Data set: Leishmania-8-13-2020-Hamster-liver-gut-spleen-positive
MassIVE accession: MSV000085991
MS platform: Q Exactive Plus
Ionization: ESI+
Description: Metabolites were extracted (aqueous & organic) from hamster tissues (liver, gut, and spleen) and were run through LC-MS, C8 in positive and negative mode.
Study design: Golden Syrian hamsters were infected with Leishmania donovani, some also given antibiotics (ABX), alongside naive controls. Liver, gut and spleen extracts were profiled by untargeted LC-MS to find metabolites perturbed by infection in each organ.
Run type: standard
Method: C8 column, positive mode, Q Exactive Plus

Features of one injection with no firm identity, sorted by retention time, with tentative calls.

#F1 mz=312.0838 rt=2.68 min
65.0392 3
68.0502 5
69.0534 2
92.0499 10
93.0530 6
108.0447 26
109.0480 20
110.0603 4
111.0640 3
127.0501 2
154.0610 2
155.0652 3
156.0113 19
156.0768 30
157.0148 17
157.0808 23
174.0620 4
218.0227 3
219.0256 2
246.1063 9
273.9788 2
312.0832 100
Fragments with one fitting formula: 156.0768 C6H10N3O2+, 154.0610 C6H8N3O2+, 127.0501 C5H7N2O2+, 110.0603 C6H8NO+, 108.0447 C6H6NO+, 92.0499 C6H6N+, 68.0502 C4H6N+, 65.0392 C5H5+.

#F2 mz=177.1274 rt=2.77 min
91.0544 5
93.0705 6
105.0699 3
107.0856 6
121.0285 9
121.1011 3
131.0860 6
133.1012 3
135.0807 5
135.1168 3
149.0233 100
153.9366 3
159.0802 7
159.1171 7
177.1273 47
The ion is C12H17O+. Some main peaks are unassigned, so the spectrum may be mixed.

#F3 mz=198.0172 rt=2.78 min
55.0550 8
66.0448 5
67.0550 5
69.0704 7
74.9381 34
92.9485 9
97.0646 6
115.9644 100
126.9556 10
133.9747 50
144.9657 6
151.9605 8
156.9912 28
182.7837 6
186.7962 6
Likely inorganic or metal-containing ion. Confidence 0.80.

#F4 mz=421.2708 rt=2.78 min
55.0550 4
57.0342 3
57.0706 26 C4H9+
67.0549 9 C5H7+
69.0705 6 C5H9+
71.0861 19 C5H11+
81.0704 14 C6H9+
83.0860 7 C6H11+
85.1016 11 C6H13+
95.0859 18 C7H11+
97.1015 8 C7H13+
98.9845 47 H4O4P+
109.1014 9 C8H13+
111.1171 4
123.1170 5 C9H15+
155.0103 100 C3H8O5P+
267.2679 9 C18H35O+
Ion formula probably C21H42O6P+. Class: Glycerophospholipids. Confidence 0.74.
Chance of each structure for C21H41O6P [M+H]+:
CPA(18:0/0:0), CCCCCCCCCCCCCCCCCC(=O)OCC1COP(=O)(O)O1 41%
other 59%

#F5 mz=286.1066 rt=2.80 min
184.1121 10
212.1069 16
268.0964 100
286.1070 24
The ion is C16H16NO4+.

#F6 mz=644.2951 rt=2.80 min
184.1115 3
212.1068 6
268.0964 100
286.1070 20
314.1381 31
Ion formula probably C36H42N3O8+. This ion alone may not settle the call.

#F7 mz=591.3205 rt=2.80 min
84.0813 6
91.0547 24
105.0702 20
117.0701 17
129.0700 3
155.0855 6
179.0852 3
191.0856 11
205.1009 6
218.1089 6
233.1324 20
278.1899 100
Ion formula probably C38H43N2O4+.

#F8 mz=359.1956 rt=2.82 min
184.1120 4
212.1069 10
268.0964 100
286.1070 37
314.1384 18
Ion formula probably C20H27N2O4+. Some main peaks are unassigned, so the spectrum may be mixed.

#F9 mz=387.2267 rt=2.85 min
74.0970 100 C4H12N+
81.0705 4
212.1071 6 C14H14NO+
268.0964 95
286.1070 37 C16H16NO4+
314.1380 23
C22H31N2O4+; most likely C22H30N2O4 as [M+H]+. No structure assigned. Confidence 0.88.

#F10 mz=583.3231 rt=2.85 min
57.0342 8 C3H5O+
57.0706 28 C4H9+
67.0548 11 C5H7+
69.0704 10 C5H9+
71.0861 22 C5H11+
81.0703 16 C6H9+
83.0860 9 C6H11+
85.1017 11 C6H13+
88.0397 9
95.0860 19 C7H11+
97.1015 6 C7H13+
98.9846 69 H4O4P+
109.1015 8 C8H13+
155.0104 100 C3H8O5P+
267.2682 7 C18H35O+
268.0962 21 C13H16O6+•
286.1068 7
317.0628 9 C9H18O10P+
341.3043 79
398.3711 14
421.2710 10 C21H42O6P+
429.3208 9 C24H45O6+
A weak lead: LPI 18:0, C27H53O12P, [M+H-H2O]+. Confidence 0.60.

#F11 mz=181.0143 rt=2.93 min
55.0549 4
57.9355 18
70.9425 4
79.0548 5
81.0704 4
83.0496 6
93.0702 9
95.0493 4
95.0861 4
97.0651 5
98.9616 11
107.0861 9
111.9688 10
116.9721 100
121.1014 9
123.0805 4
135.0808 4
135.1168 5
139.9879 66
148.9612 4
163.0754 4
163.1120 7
Likely inorganic or metal-containing ion. Confidence 0.80.

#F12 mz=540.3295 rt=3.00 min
56.0502 30 C3H6N+
57.0343 8 C3H5O+
57.0706 22 C4H9+
67.0549 7 C5H7+
69.0706 10 C5H9+
71.0862 18 C5H11+
81.0704 10 C6H9+
85.1018 12 C6H13+
86.0970 6 C5H12N+
88.0398 28 C3H6NO2+
95.0861 12 C7H11+
98.9844 23 H4O4P+
102.0553 100 C4H8NO2+
104.1074 7 C5H14NO+
106.0504 12 C3H8NO3+
109.1014 6 C8H13+
120.0660 11 C4H10NO3+
155.0103 17 C3H8O5P+
184.0735 21 C5H15NO4P+
341.3042 37
355.3211 32 C22H43O3+
435.2880 10 C22H44O6P+
A weak lead: LPS 19:0, C25H50NO9P, [M+H]+. Confidence 0.70.

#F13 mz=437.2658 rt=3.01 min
55.0550 22 C4H7+
57.0342 10 C3H5O+
57.0706 10 C4H9+
67.0548 19 C5H7+
69.0705 33 C5H9+
71.0862 5 C5H11+
79.0547 8 C6H7+
81.0704 24 C6H9+
83.0860 23 C6H11+
93.0702 13 C7H9+
95.0859 25 C7H11+
97.1015 14 C7H13+
98.9845 67 H4O4P+
107.0857 8 C8H11+
109.1014 12 C8H13+
121.1013 14 C9H13+
135.1167 9 C10H15+
155.0103 81 C3H8O5P+
247.2417 8
265.2520 36
339.2887 100
419.2547 8
The ion is C21H42O7P+. Class: Glycerophospholipids. Confidence 1.00.

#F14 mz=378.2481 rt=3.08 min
57.0706 6 C4H9+ from *CCCC
58.0659 4
68.9978 7 C3HO2+
111.0082 5 C5H3O3+
129.0183 100 C5H5O4+
139.0030 6
157.0134 6 C6H5O5+
185.0809 57 C9H13O4+
259.1539 28 C13H23O5+
336.1200 7
337.1235 57
[M+NH4]+ of C18H32O7, probably Tributyl citrate, CCCCOC(=O)CC(O)(CC(=O)OCCCC)C(=O)OCCCC. Confidence 0.75.
Chance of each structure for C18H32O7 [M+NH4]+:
Tributyl citrate, CCCCOC(=O)CC(O)(CC(=O)OCCCC)C(=O)OCCCC 75%
tris(2-methylpropyl) 2-hydroxypropane-1,2,3-tricarboxylate, CC(C)COC(=O)CC(O)(CC(=O)OCC(C)C)C(=O)OCC(C)C 4%
other 21%

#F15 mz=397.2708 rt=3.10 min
55.0550 8 C4H7+
57.0343 30 C3H5O+
57.0706 87 C4H9+
67.0548 6 C5H7+
69.0705 13 C5H9+
70.0657 6
71.0861 73 C5H11+
74.0606 6
75.0447 96 C3H7O2+
81.0704 12 C6H9+
83.0862 10 C6H11+
85.1017 42 C6H13+
95.0859 13 C7H11+
97.1015 11 C7H13+
98.9845 100 H4O4P+
109.1011 8 C8H13+
111.1168 6 C8H15+
155.0099 7 C3H8O5P+
173.0212 12 C3H10O6P+
271.1530 6
299.2954 16 C19H39O2+ loss of H3PO4
379.3127 10
A weak lead: LPA O-16:0, C19H41O6P, [M+H]+. Confidence 0.52.

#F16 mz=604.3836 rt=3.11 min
55.0550 19 C4H7+
57.0707 26 C4H9+
67.0549 41 C5H7+
69.0705 27 C5H9+
71.0862 17 C5H11+
79.0548 15 C6H7+
81.0341 14 C5H5O+
81.0704 37 C6H9+
83.0861 18 C6H11+
87.0445 30 C4H7O2+
93.0701 11 C7H9+
95.0860 34 C7H11+
109.1015 14 C8H13+
121.0649 27 C8H9O+
161.0962 12 C11H13O+
163.0751 18 C10H11O2+
177.1274 100 C12H17O+
184.0737 14 C9H12O4+•
207.1016 44 C12H15O3+
219.1377 12 C14H19O2+
263.1638 54 C16H23O3+
463.3353 22
[M+NH4]+ of C34H50O8; best candidate, uncertain: Cc1cc(CCC(=O)OCCOCCOCCOC(=O)CCc2cc(C)c(O)c(C(C)(C)C)c2)cc(C(C)(C)C)c1O. Class: Benzene and substituted derivatives. A better scan would help confirm this. Confidence 0.57.
Chance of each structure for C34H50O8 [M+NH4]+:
Cc1cc(CCC(=O)OCCOCCOCCOC(=O)CCc2cc(C)c(O)c(C(C)(C)C)c2)cc(C(C)(C)C)c1O 57%
other 43%

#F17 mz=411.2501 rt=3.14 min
55.0551 7 C4H7+
57.0342 15 C3H5O+
57.0707 75 C4H9+
67.0549 20 C5H7+
69.0706 15 C5H9+
71.0497 17 C4H7O+
71.0862 43 C5H11+
81.0703 29 C6H9+
83.0862 14 C6H11+
85.1016 27 C6H13+
95.0858 35 C7H11+
97.1017 10 C7H13+
98.9845 56 H4O4P+
109.1016 16 C8H13+
123.1169 8 C9H15+
155.0104 100 C3H8O5P+
173.0211 7 C3H10O6P+
184.0734 13 C9H12O4+•
239.2369 16 C16H31O+
313.2736 56 C19H37O3+ loss of H3PO4
341.2978 6
393.2391 15
Likely the lipid LPA 16:0 (C19H39O7P, [M+H]+). Confidence 0.80.

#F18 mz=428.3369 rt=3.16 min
55.0549 44 C4H7+
57.0707 47 C4H9+
67.0549 43 C5H7+
69.0705 72 C5H9+
71.0861 39 C5H11+
81.0704 92 C6H9+
83.0860 52 C6H11+
85.1016 14 C6H13+
93.0702 21 C7H9+
95.0859 75 C7H11+
97.1015 38 C7H13+
107.0858 17 C8H11+
109.1014 39 C8H13+
111.1172 23 C8H15+
121.1012 20 C9H13+
123.1172 19 C9H15+
232.1330 14 C14H18NO2+
301.2889 18 C22H37+
319.2987 86
336.3247 100
354.3370 23 C22H44NO2+ loss of C2H2O3
355.3208 17 C22H43O3+ loss of C2H3NO2
The ion is C24H46NO5+. May be an in-source fragment. Confidence 0.93.

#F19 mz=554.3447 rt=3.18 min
57.0343 9 C3H5O+
57.0706 39 C4H9+
60.0450 13 C2H6NO+
67.0548 10 C5H7+
69.0707 12 C5H9+
71.0862 29 C5H11+
81.0705 14 C6H9+
85.1017 16 C6H13+
86.0969 11 C5H12N+
88.0398 71 C3H6NO2+
95.0860 15 C7H11+
98.9845 44 H4O4P+
106.0503 24 C3H8NO3+
109.1015 8 C8H13+
116.0345 8 C4H6NO3+
125.0002 9 C2H6O4P+
155.0103 27 C3H8O5P+
184.0735 31 C5H15NO4P+
369.3356 100
382.3322 10 C23H44NO3+
449.3027 19 C23H46O6P+
456.3387 9
The ion is C26H53NO9P+. Class: Glycerophospholipids. Confidence 1.00.

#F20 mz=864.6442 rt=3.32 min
67.0548 6 C5H7+
71.0863 6 C5H11+
81.0704 6 C6H9+
86.0969 5 C5H12N+
95.0859 5 C7H11+
124.9999 10 C2H6O4P+
133.0888 5
146.0965 8 C10H12N+
184.0735 16 C5H15NO4P+
400.3541 5
414.3723 4
426.3684 41
428.4262 5 C30H54N+
430.3763 5
444.3816 64
462.3951 5 C29H52NO3+
524.3428 17
573.4882 5 C37H65O4+
598.3860 9 C32H57NO7P+
766.6683 13
784.6833 11 C50H90NO5+ loss of HPO3
864.6492 100 C50H91NO8P+ (precursor)
Ion formula probably C50H91NO8P+. A better scan would help confirm this. Confidence 0.71.

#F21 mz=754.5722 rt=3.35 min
55.0550 13 C4H7+
57.0342 23 C3H5O+
57.0706 73 C4H9+
67.0549 12 C5H7+
69.0705 14 C5H9+
71.0862 55 C5H11+
79.0548 6 C6H7+
81.0705 12 C6H9+
83.0860 12 C6H11+
85.1017 34 C6H13+
91.0546 7 C7H7+
95.0860 9 C7H11+
97.1016 7 C7H13+
105.0701 6 C8H9+
184.0733 9 C5H15NO4P+
316.2994 27
334.3098 16
344.3303 7
358.3480 6 C25H44N+
376.3568 7
414.2767 13 C22H41NO4P+
613.5555 100 C41H73O3+
Ion formula probably C43H81NO7P+. Class: Glycerophospholipids. Confidence 0.86.

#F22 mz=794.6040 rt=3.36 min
57.0706 14 C4H9+
67.0549 17 C5H7+
71.0861 10 C5H11+
79.0548 10 C6H7+
81.0704 14 C6H9+
91.0546 18 C7H7+
95.0859 15 C7H11+
124.9999 13 C2H6O4P+
184.0733 27 C5H15NO4P+
332.3310 17 C23H42N+
342.2782 11
356.2939 13
358.3463 100
360.2883 22
370.3088 11
374.3046 86
376.3568 44
388.3196 25
416.3485 15
456.3231 67
653.5491 57 C36H78O7P+
714.6385 10 C46H84NO4+ loss of HPO3
Likely the lipid PC O-38:5 (C46H84NO7P, [M+H]+). Confidence 0.70.
